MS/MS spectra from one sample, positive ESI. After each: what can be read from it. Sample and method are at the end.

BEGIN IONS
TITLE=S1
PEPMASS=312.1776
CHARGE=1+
60.0555 128
70.0650 380 C4H8N+
72.0806 27
83.0603 95 C4H7N2+
93.0447 75 C5H5N2+
110.0712 999 C5H8N3+
112.0871 54 C5H10N3+
116.0704 91 C5H10NO2+
130.0977 43 C5H12N3O+
140.0818 25
156.0764 62 C6H10N3O2+
158.0924 46 C6H12N3O2+
175.1190 304 C6H15N4O2+
180.0878 33
235.1187 29
277.1401 29
294.1669 31
312.1774 98 C12H22N7O3+ (precursor)
END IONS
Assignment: Tentatively arginylhistidine, N=C(N)NCCCC(N)C(=O)NC(Cc1cnc[nH]1)C(=O)O or a related isomer (C12H21N7O3, [M+H]+). Class: Carboxylic acids and derivatives. (p = 0.51). Retention time: 16.4 min. Energy setting: 50.
Ranked candidates for C12H21N7O3 [M+H]+: 0.32 arginylhistidine, N=C(N)NCCCC(N)C(=O)NC(Cc1cnc[nH]1)C(=O)O | 0.05 histidylarginine, NC(N)=NCCCC(NC(=O)C(N)Cc1cnc[nH]1)C(=O)O | 0.63 other

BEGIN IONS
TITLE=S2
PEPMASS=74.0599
46.0650 50 C2H8N+
56.0494 871 C3H6N+
57.0334 422 C3H5O+
57.4675 55
61.9848 47
74.0600 999 C3H8NO+ (precursor)
END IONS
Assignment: Ion C3H8NO+, likely [M+H]+ of C3H7NO; structure open. (p = 0.89). Retention time: 16.4 min. Energy setting: 50.
Ranked candidates for C3H7NO [M+H]+: 0.39 Aminoacetone, CC(=O)CN | 0.09 Propanamide, CCC(N)=O | 0.03 2-aminoprop-2-en-1-ol, C=C(N)CO | 0.49 other

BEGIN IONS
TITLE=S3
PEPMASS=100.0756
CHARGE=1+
41.2036 49
56.0494 999 C3H6N+
84.0445 159 C4H6NO+
END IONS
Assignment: The ion is C5H10NO+. (p = 0.99). Retention time: 16.4 min. Energy setting: 50.

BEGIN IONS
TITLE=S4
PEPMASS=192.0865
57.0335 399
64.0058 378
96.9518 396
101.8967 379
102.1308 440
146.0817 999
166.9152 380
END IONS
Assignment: Best ion formula, uncertain: C7H14NO5+. Much of the strong signal is not assigned to this ion. Retention time: 16.4 min. Energy setting: 50.

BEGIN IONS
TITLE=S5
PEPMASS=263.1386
57.7096 32
67.8646 40
70.0650 999 C4H8N+
72.5210 32
96.0451 35
133.7315 31
223.9334 32
228.3966 60
228.4279 199
END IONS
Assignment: Best ion formula, uncertain: C14H19N2O3+. (p = 0.59). Retention time: 16.4 min. Energy setting: 50.
Ranked candidates for C14H18N2O3 [M+H]+: 0.20 Prolylyphenylalanine, O=C(O)C(Cc1ccccc1)NC(=O)C1CCCN1 | 0.80 other

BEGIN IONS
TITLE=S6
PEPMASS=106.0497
45.8444 105
53.2533 121
60.0443 999 C2H6NO+
70.5591 137
89.5069 99
END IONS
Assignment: Ion C3H8NO3+, likely [M+H]+ of C3H7NO3; structure open. Class: Carboxylic acids and derivatives. This scan alone may not settle the call. (p = 0.92). Retention time: 16.4 min. Energy setting: 50.
Ranked candidates for C3H7NO3 [M+H]+: 0.46 SERINE, NC(CO)C(=O)O | 0.04 [(1S)-1-carboxyethyl]-oxidoazanium, CC([NH2+][O-])C(=O)O | 0.50 other

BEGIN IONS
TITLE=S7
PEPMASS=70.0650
41.0385 6 C3H5+
43.0541 12 C3H7+
68.0493 8
70.0650 999 C4H8N+ (precursor)
END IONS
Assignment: The ion is C4H8N+. (p = 0.99). Retention time: 16.4 min. Energy setting: 50.

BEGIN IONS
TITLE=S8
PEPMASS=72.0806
44.0495 10
53.0385 14
55.0542 798 C4H7+
56.0494 14
57.0573 117
72.0807 999 C4H10N+ (precursor)
END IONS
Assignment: The ion is C4H10N+. May be an in-source fragment. (p = 1.00). Retention time: 16.4 min. Energy setting: 50.

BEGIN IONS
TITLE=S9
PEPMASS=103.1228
43.5015 70
54.2661 49
60.2652 48
77.0387 72
86.0964 999 C5H12N+
89.6356 56
END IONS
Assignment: [M+H]+ of C5H14N2, probably Cadaverine, NCCCCCN. Class: Organonitrogen compounds. (p = 0.86). Retention time: 16.5 min. Energy setting: 50.
Ranked candidates for C5H14N2 [M+H]+: 0.86 Cadaverine, NCCCCCN | 0.14 other

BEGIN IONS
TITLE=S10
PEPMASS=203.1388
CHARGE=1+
63.7695 286
86.0965 999 C5H12N+
107.0858 308 C8H11+
114.8248 300
159.7434 265
END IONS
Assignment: Ion C9H19N2O3+, likely [M+H]+ of C9H18N2O3; structure open. Class: Carboxylic acids and derivatives. This scan alone may not settle the call. (p = 0.93). Retention time: 16.5 min. Energy setting: 50.
Ranked candidates for C9H18N2O3 [M+H]+: 0.22 Ala-Ile, CCC(C)C(NC(=O)C(C)N)C(=O)O | 0.04 Ala-Leu, CC(C)CC(NC(=O)C(C)N)C(=O)O | 0.74 other

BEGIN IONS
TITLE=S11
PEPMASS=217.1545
55.0542 90 C4H7+
62.4730 88
70.0652 176 C4H8N+
71.2749 74
72.0807 999 C4H10N+
END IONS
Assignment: Ion C10H21N2O3+, likely [M+H]+ of C10H20N2O3; structure open. Class: Carboxylic acids and derivatives. (p = 0.97). Retention time: 16.5 min. Energy setting: 50.
Ranked candidates for C10H20N2O3 [M+H]+: 0.15 Valylvaline, CC(C)C(N)C(=O)NC(C(=O)O)C(C)C | 0.85 other

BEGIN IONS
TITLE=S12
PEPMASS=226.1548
70.0648 898 C4H8N+
84.0808 226 C5H10N+
125.0714 794 C6H9N2O+
209.1287 999 C11H17N2O2+
226.1553 297 C11H20N3O2+ (precursor)
END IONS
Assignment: Ion C11H20N3O2+, likely [M+H]+ of C11H19N3O2; structure open. Class: Carboxylic acids and derivatives. (p = 0.82). Retention time: 16.5 min. Energy setting: 50.
Ranked candidates for C11H19N3O2 [M+H]+: 0.30 NCCCCC1NC(=O)C2CCCN2C1=O | 0.70 other

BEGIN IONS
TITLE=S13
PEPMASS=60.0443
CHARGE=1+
42.0337 110 C2H4N+
43.0178 407 C2H3O+
43.8919 26
60.0443 999 C2H6NO+ (precursor)
END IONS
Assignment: [M+H]+ of C2H5NO, probably Acetamide, CC(N)=O. Class: Carboximidic acids and derivatives. (p = 0.81). Retention time: 16.5 min. Energy setting: 50.
Ranked candidates for C2H5NO [M+H]+: 0.81 Acetamide, CC(N)=O | 0.19 other

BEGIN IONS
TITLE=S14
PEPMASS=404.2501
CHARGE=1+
84.0807 999 C5H10N+
129.1022 336 C6H13N2O+
130.0864 167 C6H12NO2+
327.9112 136
END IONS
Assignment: Tentatively lysylglutamyllysine, NCCCCC(N)C(=O)NC(CCC(=O)O)C(=O)NC(CCCCN)C(=O)O or a related isomer (C17H33N5O6, [M+H]+). Class: Polypeptides. (p = 0.64). Retention time: 16.5 min. Energy setting: 50.
Ranked candidates for C17H33N5O6 [M+H]+: 0.64 lysylglutamyllysine, NCCCCC(N)C(=O)NC(CCC(=O)O)C(=O)NC(CCCCN)C(=O)O | 0.04 glutamyllysyllysine, NCCCCC(NC(=O)C(CCCCN)NC(=O)C(N)CCC(=O)O)C(=O)O | 0.32 other

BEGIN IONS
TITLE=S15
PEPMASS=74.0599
40.1197 45
42.0077 48
42.3104 46
44.4051 51
46.0651 57 C2H8N+
47.5624 52
56.0494 687 C3H6N+
57.0334 447 C3H5O+
74.0600 999 C3H8NO+ (precursor)
END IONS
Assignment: Ion C3H8NO+, likely [M+H]+ of C3H7NO; structure open. (p = 0.89). Retention time: 16.5 min. Energy setting: 50.
Ranked candidates for C3H7NO [M+H]+: 0.39 Aminoacetone, CC(=O)CN | 0.09 Propanamide, CCC(N)=O | 0.03 2-aminoprop-2-en-1-ol, C=C(N)CO | 0.49 other

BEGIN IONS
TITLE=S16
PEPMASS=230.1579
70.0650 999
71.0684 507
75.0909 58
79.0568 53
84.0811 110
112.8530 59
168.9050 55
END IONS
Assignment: The ion is C11H21N2O3+. The selected precursor is its M+1 isotope peak. (p = 0.94). Retention time: 16.5 min. Energy setting: 50.

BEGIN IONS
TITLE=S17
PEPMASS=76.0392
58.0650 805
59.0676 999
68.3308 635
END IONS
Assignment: Best ion formula, uncertain: C2H6NO2+. Much of the strong signal is not assigned to this ion. Retention time: 16.5 min. Energy setting: 50.

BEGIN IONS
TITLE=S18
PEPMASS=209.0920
49.9136 164
53.8999 162
70.0650 999 C4H8N+
84.0443 515 C4H6NO+
94.9635 169
94.9954 232
101.0402 141
114.0933 148
181.0968 294 C9H13N2O2+
END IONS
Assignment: The ion is C10H13N2O3+. This scan alone may not settle the call. (p = 0.98). Retention time: 16.5 min. Energy setting: 50.
Ranked candidates for C10H14N2O4 [M+H-H2O]+: 0.14 PyroGlu-Pro, O=C1CCC(C(=O)N2CCCC2C(=O)O)N1 | 0.86 other

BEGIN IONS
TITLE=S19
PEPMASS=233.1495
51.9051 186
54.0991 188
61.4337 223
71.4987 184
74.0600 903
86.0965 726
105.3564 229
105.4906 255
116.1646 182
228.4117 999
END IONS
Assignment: The ion is C10H21N2O4+. Much of the strong signal is not assigned to this ion. Retention time: 16.5 min. Energy setting: 50.

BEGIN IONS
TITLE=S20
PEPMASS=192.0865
46.4650 486
56.0496 624 C3H6N+
88.0394 548 C3H6NO2+
146.0816 999 C6H12NO3+
150.3827 473
END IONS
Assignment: Ion C7H14NO5+, likely [M+H]+ of C7H13NO5; structure open. Class: Carboxylic acids and derivatives. (p = 0.85). Retention time: 16.5 min. Energy setting: 50.
Ranked candidates for C7H13NO5 [M+H]+: 0.21 CC(CO)NC(CC(=O)O)C(=O)O | 0.19 CCC(NC(CO)C(=O)O)C(=O)O | 0.11 CC(NC(C(=O)O)C(C)O)C(=O)O | 0.49 other

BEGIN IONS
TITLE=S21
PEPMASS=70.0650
41.0384 6 C3H5+
43.0542 12 C3H7+
68.0495 8
70.0651 999 C4H8N+ (precursor)
END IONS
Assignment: The ion is C4H8N+. (p = 0.99). Retention time: 16.5 min. Energy setting: 50.

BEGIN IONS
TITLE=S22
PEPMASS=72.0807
55.0542 792 C4H7+
57.0573 98
72.0807 999 C4H10N+ (precursor)
END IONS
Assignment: The ion is C4H10N+. May be an in-source fragment. (p = 1.00). Retention time: 16.5 min. Energy setting: 50.

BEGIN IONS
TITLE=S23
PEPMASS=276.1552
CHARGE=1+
61.8890 86
76.0481 73
84.0440 68 C4H6NO+
84.0807 999 C5H10N+
END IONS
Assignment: Ion C11H22N3O5+, likely [M+H]+ of C11H21N3O5; structure open. This scan alone may not settle the call. (p = 0.77). Retention time: 16.5 min. Energy setting: 50.
Ranked candidates for C11H21N3O5 [M+H]+: 0.34 lysylglutamic acid, NCCCCC(N)C(=O)NC(CCC(=O)O)C(=O)O | 0.08 gamma-Glutamyllysine, NCCCCC(NC(=O)CCC(N)C(=O)O)C(=O)O | 0.04 NC(CCCCNC(=O)CCC(N)C(=O)O)C(=O)O | 0.54 other

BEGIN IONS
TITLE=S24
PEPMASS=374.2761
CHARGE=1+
55.0541 14
56.0494 20
70.0651 11
72.0807 76 C4H10N+
84.0807 999 C5H10N+
101.1073 31
111.0918 12
129.1021 449 C6H13N2O+
130.0862 97 C6H12NO2+
138.1277 35
147.1129 98 C6H15N2O2+
183.1492 47 C10H19N2O+
200.1760 15
210.1602 20
228.1706 21
246.1811 53 C11H24N3O3+
374.2765 37 C17H36N5O4+ (precursor)
END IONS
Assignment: Tentatively lysylvalyllysine, CC(C)C(NC(=O)C(N)CCCCN)C(=O)NC(CCCCN)C(=O)O or a related isomer (C17H35N5O4, [M+H]+). Class: Polypeptides. (p = 0.52). Retention time: 16.5 min. Energy setting: 50.
Ranked candidates for C17H35N5O4 [M+H]+: 0.52 lysylvalyllysine, CC(C)C(NC(=O)C(N)CCCCN)C(=O)NC(CCCCN)C(=O)O | 0.48 other

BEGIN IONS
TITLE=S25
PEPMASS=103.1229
42.7986 79
46.7534 94
56.7647 85
77.0389 119
86.0964 999 C5H12N+
END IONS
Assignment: Ion C5H15N2+, likely [M+H]+ of C5H14N2; structure open. Class: Organonitrogen compounds. (p = 0.89). Retention time: 16.5 min. Energy setting: 50.
Ranked candidates for C5H14N2 [M+H]+: 0.13 Cadaverine, NCCCCCN | 0.10 Dimethylaminopropylamine, CN(C)CCCN | 0.05 N-Isopropylethylenediamine, CC(C)NCCN | 0.03 N'-methyl-N'-propan-2-ylmethanediamine, CC(C)N(C)CN | 0.69 other

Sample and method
Organism: Escherichia coli
Instrument: Thermo Orbitrap Exploris 240
Treatment: untreated growth control
Material: culture supernatant
Strain: clinical isolate
Time: 2 h
Title: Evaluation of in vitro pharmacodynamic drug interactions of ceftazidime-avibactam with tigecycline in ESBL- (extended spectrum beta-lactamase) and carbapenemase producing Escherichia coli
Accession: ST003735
